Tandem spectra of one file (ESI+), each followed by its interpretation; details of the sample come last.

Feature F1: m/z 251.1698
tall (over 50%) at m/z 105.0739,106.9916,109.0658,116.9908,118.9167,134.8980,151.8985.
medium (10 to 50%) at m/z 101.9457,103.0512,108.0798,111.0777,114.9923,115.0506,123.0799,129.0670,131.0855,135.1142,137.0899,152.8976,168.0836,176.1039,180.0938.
No confident formula. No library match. It comes off at 564 s.

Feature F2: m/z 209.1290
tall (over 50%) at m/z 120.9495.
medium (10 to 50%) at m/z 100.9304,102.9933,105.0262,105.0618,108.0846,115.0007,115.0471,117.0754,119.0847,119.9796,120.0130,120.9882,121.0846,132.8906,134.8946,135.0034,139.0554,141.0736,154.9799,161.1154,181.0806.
No confident formula. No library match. It comes off at 566 s.

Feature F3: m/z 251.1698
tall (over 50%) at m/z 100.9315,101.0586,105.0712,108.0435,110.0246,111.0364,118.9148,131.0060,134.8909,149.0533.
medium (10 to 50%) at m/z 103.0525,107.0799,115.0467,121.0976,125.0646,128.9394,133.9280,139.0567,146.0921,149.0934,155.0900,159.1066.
Low-mass fragments fit 146.0921 C5H12N3O2+. No confident formula. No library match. It comes off at 571 s.

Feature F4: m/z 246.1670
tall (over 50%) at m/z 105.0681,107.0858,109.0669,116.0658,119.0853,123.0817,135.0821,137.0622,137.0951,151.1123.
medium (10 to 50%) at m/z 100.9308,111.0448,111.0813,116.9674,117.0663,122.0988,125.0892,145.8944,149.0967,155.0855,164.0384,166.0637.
No confident formula. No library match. It comes off at 575 s.

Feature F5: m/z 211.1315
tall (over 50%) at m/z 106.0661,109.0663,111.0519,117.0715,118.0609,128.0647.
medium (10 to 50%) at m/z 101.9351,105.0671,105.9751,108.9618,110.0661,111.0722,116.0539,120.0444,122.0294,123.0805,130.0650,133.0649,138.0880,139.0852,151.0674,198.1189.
No confident formula. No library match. It comes off at 594 s.

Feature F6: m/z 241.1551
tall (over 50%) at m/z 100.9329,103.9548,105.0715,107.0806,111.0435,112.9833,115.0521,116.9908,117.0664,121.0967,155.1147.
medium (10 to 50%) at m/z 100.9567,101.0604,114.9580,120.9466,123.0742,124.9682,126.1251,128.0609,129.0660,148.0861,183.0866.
Tentative composition C12H21N2O3+. This scan alone may not settle the call. Some main peaks are unassigned, so the spectrum may be mixed. It comes off at 597 s.

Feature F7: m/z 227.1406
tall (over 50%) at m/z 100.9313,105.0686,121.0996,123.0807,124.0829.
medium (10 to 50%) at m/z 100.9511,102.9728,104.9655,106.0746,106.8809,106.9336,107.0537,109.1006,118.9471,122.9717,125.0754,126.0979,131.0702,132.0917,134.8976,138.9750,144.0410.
Low-mass fragments fit 131.0702 C6H11O3+. No confident formula. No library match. It comes off at 599 s.

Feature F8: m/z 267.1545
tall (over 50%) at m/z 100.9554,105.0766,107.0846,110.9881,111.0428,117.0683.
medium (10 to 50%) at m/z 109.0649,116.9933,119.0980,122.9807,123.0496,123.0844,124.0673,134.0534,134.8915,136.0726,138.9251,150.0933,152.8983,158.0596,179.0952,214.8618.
Low-mass fragments fit 109.0649 C7H9O+. No confident formula. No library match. It comes off at 601 s.

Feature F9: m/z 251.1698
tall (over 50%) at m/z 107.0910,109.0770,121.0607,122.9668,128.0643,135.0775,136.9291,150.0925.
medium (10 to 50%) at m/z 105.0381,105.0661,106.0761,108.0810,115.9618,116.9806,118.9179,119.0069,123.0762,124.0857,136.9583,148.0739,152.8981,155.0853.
Low-mass fragments fit 105.0661 C3H9N2O2+. No confident formula. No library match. It comes off at 611 s.

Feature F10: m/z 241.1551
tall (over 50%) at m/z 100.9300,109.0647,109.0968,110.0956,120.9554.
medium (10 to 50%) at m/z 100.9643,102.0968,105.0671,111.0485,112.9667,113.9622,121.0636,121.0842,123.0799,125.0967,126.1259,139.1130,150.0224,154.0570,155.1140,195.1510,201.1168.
Tentative composition C12H21N2O3+. This scan alone may not settle the call. Some main peaks are unassigned, so the spectrum may be mixed. It comes off at 621 s.

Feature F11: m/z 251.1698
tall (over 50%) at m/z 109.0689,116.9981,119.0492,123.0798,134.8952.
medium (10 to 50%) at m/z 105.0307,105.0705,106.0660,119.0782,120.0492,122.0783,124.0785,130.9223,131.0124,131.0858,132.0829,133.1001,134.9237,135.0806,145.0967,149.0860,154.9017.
No confident formula. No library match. It comes off at 629 s.

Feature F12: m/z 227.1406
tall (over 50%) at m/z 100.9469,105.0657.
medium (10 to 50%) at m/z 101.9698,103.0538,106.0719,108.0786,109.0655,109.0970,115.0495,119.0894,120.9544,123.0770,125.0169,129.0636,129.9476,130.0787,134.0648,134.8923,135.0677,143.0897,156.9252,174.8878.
Low-mass fragments fit 105.0657 C3H9N2O2+. No confident formula. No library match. It comes off at 643 s.

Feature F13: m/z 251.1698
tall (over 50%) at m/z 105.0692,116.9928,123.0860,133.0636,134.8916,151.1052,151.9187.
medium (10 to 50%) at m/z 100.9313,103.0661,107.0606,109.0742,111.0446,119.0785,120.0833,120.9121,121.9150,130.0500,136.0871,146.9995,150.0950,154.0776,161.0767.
No confident formula. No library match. It comes off at 648 s.

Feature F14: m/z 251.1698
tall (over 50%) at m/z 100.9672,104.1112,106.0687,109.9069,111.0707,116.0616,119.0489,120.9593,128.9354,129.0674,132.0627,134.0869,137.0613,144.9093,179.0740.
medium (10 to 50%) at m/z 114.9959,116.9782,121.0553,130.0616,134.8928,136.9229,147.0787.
No confident formula. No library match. It comes off at 654 s.

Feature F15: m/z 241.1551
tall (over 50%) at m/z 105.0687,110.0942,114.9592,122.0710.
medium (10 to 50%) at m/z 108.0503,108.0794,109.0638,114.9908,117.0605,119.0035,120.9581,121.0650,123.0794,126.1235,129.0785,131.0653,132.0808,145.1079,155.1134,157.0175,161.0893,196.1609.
Tentative composition C12H21N2O3+. This scan alone may not settle the call. Some main peaks are unassigned, so the spectrum may be mixed. It comes off at 655 s.

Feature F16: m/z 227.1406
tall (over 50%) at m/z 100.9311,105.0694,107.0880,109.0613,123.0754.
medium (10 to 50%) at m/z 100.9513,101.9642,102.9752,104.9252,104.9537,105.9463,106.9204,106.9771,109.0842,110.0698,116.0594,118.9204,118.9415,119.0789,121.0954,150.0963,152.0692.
No confident formula. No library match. It comes off at 661 s.

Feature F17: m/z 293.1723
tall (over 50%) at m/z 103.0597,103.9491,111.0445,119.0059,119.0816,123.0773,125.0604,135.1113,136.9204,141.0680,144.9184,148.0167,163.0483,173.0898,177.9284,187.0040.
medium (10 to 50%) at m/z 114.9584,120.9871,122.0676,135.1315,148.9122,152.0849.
Low-mass fragments fit 119.0816 C4H11N2O2+, 111.0445 C6H7O2+. No confident formula. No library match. It comes off at 679 s.

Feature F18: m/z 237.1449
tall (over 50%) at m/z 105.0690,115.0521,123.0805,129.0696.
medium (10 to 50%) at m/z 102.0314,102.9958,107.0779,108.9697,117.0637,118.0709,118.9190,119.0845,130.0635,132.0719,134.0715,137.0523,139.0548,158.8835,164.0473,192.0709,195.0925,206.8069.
Low-mass fragments fit 134.0715 C7H8N3+. No confident formula. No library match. It comes off at 685 s.

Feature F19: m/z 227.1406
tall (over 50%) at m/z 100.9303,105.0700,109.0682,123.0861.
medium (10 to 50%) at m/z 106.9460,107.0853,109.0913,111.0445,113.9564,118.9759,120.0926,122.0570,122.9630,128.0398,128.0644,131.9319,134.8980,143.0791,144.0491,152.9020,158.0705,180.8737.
Low-mass fragments fit 111.0445 C6H7O2+, 107.0853 C8H11+, 105.0700 C8H9+. No confident formula. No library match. It comes off at 688 s.

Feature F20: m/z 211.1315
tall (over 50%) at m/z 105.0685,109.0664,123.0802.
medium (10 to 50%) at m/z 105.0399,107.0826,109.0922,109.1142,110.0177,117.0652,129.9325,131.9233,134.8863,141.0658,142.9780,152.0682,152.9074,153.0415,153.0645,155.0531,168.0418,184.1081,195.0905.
Low-mass fragments fit 141.0658 C6H9N2O2+. No confident formula. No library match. It comes off at 697 s.

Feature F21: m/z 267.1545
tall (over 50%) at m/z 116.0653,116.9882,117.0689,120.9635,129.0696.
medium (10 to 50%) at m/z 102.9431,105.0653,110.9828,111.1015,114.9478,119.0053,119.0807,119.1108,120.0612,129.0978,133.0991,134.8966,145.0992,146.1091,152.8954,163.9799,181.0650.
No confident formula. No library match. It comes off at 705 s.

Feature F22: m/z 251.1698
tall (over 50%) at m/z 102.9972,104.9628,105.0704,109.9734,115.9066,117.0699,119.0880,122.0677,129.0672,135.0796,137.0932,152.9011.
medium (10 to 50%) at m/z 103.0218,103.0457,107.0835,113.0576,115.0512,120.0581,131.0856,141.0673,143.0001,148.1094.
No confident formula. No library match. It comes off at 714 s.

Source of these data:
Listed for the study as a whole: rat, mouse
Instrument: 6530 QTOF/MS
Preparation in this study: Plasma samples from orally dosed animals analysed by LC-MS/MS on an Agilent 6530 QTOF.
Sample: material: plasma; time: 2 h
Title: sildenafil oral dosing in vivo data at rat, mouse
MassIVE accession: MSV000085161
